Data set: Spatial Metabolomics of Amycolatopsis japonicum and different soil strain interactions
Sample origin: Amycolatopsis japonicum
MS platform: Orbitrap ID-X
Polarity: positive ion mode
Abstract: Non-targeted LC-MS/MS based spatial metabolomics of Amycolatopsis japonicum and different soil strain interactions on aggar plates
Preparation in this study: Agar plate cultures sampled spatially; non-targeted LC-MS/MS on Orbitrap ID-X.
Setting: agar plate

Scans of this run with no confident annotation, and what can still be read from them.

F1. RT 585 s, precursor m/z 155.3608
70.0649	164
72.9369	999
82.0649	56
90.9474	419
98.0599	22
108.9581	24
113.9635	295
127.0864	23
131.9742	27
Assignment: No formula scored well. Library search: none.

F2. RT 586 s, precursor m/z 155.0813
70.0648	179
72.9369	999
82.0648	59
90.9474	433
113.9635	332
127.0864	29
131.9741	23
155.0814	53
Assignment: Best ion formula, uncertain: C7H11N2O2+. Much of the strong signal is not assigned to this ion.

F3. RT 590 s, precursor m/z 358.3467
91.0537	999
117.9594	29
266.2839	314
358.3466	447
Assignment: Best ion formula, uncertain: C25H44N+. Likely class: Benzene and substituted derivatives. Estimated probability 0.89.
Peak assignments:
- 358.3466 C25H44N+ precursor
- 266.2839 C18H36N+ (C7H8 lost)
- 91.0537 C7H7+

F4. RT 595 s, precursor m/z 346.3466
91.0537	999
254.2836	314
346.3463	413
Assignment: Composition C24H44N+; not identified further. Likely class: Benzene and substituted derivatives. Estimated probability 1.00.
Peak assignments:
- 346.3463 C24H44N+ precursor
- 254.2836 C17H36N+ (C7H8 lost)
- 91.0537 C7H7+
Candidates, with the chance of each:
- benzyl-dimethyl-pentadecylazanium, CCCCCCCCCCCCCCC[N+](C)(C)Cc1ccccc1 as [M]+ (0.39)
- N-benzylheptadecan-1-amine, CCCCCCCCCCCCCCCCCNCc1ccccc1 as [M+H]+ (0.10)
- N-benzyl-N-methylhexadecan-1-amine, CCCCCCCCCCCCCCCCN(C)Cc1ccccc1 as [M+H]+ (0.03)
- something else (0.48)

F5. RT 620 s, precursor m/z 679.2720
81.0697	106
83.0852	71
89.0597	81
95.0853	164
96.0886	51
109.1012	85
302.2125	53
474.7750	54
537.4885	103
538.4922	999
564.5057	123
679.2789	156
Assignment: Low-mass fragments fit 109.1012 C8H13+, 95.0853 C7H11+, 89.0597 C4H9O2+, 83.0852 C6H11+, 81.0697 C6H9+. No formula scored well. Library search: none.

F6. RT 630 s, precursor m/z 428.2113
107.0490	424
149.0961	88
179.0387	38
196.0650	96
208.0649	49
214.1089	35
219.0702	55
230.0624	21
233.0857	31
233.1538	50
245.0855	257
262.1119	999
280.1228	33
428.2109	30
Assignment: Best ion formula, uncertain: C22H30N5O2S+. Estimated probability 0.81.
Peak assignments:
- 428.2109 C22H30N5O2S+ precursor
- 262.1119 C12H16N5S+
- 245.0855 C12H13N4S+
- 233.1538 C15H21O2+
- 219.0702 C10H11N4S+
- 208.0649 C8H10N5S+
- 196.0650 C7H10N5S+
- 149.0961 C10H13O+
- 107.0490 C7H7O+

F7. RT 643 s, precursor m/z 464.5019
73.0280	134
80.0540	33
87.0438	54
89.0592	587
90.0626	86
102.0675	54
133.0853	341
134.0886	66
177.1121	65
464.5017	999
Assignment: Low-mass fragments fit 133.0853 C6H13O3+, 89.0592 C4H9O2+, 87.0438 C4H7O2+, 73.0280 C3H5O2+. Often a marker: 133.0853 (polyethylene glycol unit), 89.0592 (polyethylene glycol unit); isomers are possible. No formula scored well. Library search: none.

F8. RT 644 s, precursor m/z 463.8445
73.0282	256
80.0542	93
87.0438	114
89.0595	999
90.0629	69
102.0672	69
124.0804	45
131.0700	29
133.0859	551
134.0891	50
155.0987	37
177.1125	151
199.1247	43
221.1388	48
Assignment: Low-mass fragments fit 133.0859 C6H13O3+, 89.0595 C4H9O2+, 87.0438 C4H7O2+, 73.0282 C3H5O2+. Often a marker: 133.0859 (polyethylene glycol unit), 89.0595 (polyethylene glycol unit); isomers are possible. No formula scored well. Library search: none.

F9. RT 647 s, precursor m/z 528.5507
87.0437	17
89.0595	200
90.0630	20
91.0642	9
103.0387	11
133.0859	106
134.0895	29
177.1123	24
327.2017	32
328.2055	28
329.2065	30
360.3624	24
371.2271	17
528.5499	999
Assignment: Low-mass fragments fit 133.0859 C6H13O3+, 103.0387 C4H7O3+, 89.0595 C4H9O2+, 87.0437 C4H7O2+. Often a marker: 133.0859 (polyethylene glycol unit), 89.0595 (polyethylene glycol unit); isomers are possible. No formula scored well. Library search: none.

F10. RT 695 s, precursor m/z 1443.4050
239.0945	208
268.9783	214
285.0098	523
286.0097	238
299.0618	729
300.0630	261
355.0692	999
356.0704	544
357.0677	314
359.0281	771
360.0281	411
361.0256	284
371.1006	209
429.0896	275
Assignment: Reads as siloxane background ion. Estimated probability 0.95.

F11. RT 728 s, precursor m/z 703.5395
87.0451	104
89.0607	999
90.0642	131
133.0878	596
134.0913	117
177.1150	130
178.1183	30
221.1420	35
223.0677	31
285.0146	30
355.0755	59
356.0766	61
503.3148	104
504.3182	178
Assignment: Best ion formula, uncertain: C35H76NO12+. The selected precursor is its M+1 isotope peak.

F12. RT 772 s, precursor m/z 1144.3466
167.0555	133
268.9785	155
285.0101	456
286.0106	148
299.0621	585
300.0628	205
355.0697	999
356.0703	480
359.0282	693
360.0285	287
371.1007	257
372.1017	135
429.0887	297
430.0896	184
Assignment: Reads as siloxane background ion. Estimated probability 0.95.

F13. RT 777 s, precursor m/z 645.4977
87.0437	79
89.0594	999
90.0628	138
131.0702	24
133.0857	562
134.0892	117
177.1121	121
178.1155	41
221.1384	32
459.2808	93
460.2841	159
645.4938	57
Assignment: C32H70NO11+; most likely C32H66O11 as [M+NH4]+. No structure assigned. Likely class: Organooxygen compounds. The selected precursor is its M+1 isotope peak. Estimated probability 0.84.

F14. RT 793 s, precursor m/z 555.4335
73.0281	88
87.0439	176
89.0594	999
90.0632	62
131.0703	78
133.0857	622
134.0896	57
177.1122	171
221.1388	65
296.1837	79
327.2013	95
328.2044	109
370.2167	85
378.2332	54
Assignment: Low-mass fragments fit 133.0857 C6H13O3+, 131.0703 C6H11O3+, 89.0594 C4H9O2+, 87.0439 C4H7O2+, 73.0281 C3H5O2+. Often a marker: 133.0857 (polyethylene glycol unit), 89.0594 (polyethylene glycol unit); isomers are possible. No formula scored well. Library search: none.

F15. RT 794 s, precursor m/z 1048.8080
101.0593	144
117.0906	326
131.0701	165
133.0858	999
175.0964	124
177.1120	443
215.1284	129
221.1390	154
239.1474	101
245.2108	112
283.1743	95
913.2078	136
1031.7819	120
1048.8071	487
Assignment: Mass differences fit NH3 to 1031.7819. Low-mass fragments fit 133.0858 C6H13O3+, 131.0701 C6H11O3+, 117.0906 C6H13O2+, 101.0593 C5H9O2+. Often a marker: 133.0858 (polyethylene glycol unit); isomers are possible. No formula scored well. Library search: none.

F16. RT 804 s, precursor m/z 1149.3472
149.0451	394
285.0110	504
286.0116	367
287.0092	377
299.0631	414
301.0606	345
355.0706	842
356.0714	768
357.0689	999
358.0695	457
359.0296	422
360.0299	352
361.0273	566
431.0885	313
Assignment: Low-mass fragments fit 149.0451 C6H5N4O+. No formula scored well. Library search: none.

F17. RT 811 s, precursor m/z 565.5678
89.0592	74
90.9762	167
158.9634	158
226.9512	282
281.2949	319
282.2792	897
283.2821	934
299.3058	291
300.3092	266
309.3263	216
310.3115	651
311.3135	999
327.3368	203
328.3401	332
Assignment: Composition C36H73N2O2+; not identified further. Much of the strong signal is not assigned to this ion.

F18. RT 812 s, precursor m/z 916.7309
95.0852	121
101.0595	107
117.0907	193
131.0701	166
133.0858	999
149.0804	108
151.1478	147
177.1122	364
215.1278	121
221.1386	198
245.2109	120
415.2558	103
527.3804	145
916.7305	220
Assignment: Low-mass fragments fit 151.1478 C11H19+, 133.0858 C6H13O3+, 131.0701 C6H11O3+, 117.0907 C6H13O2+, 101.0595 C5H9O2+, 95.0852 C7H11+. Often a marker: 133.0858 (polyethylene glycol unit); isomers are possible. No formula scored well. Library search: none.

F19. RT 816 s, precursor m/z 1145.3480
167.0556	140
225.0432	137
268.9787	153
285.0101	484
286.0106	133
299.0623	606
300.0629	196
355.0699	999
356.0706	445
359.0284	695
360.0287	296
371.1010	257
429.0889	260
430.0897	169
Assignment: Reads as siloxane background ion. Estimated probability 0.95.
